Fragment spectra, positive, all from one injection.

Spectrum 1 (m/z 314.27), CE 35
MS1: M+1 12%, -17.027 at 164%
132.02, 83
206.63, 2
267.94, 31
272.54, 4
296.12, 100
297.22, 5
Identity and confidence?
Best ion formula, uncertain: C18H36NO3+. Another ion of the same compound would help confirm this. Elutes at 5548 s.

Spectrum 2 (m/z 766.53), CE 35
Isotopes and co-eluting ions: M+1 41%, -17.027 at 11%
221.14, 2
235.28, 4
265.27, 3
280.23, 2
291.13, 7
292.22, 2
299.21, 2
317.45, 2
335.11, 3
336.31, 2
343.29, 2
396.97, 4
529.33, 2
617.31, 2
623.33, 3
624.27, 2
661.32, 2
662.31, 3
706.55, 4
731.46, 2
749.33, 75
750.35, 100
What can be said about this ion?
Best ion formula, uncertain: C39H76NO13+. The call may need more than this one scan. Elutes at 5565 s.

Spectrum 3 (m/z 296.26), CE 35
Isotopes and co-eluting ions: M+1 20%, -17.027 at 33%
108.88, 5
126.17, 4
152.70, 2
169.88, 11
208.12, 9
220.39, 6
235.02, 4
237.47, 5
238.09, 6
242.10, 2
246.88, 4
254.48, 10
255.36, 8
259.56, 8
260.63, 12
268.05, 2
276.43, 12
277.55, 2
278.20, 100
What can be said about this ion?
Best ion formula, uncertain: C18H34NO2+. The call may need more than this one scan. Elutes at 5501 s.

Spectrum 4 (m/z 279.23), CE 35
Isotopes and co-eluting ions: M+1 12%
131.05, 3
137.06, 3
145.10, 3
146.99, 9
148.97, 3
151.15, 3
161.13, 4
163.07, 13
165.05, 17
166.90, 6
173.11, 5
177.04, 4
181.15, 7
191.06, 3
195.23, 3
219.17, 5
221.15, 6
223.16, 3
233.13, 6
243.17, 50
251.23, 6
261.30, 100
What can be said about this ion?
Best ion formula, uncertain: C18H31O2+. The call may need more than this one scan. Elutes at 5534 s.

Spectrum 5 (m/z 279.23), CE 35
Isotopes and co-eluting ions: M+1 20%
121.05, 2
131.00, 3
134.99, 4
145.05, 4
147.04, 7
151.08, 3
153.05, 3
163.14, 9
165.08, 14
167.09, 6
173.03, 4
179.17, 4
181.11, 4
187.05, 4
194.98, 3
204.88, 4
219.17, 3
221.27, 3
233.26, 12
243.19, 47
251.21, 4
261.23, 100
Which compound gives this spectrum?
Best ion formula, uncertain: C18H31O2+. The call may need more than this one scan. Elutes at 5532 s.

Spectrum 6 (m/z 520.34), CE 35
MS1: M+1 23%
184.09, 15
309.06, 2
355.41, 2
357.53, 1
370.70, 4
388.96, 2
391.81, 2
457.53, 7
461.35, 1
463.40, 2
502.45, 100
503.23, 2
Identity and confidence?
Best ion formula, uncertain: C26H51NO7P+. The call may need more than this one scan. Elutes at 5510 s.

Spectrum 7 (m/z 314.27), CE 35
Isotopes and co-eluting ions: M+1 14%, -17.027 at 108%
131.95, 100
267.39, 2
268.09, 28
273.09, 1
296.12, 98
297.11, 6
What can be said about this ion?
Best ion formula, uncertain: C18H36NO3+. Another ion of the same compound would help confirm this. Elutes at 5550 s.

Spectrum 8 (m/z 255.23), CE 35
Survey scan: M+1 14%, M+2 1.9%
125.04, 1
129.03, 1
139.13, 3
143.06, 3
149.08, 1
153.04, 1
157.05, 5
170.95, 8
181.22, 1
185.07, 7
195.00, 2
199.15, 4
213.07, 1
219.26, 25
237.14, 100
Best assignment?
Best ion formula, uncertain: C16H31O2+. The call may need more than this one scan. Elutes at 5515 s.

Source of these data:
Listed for the study as a whole: food metagenome, blank sample
Mass spectrometer: LTQ-FT (Thermo Fisher Scientific)
Run details: food: Cheese (Parmesan); organism: food metagenome
Dataset: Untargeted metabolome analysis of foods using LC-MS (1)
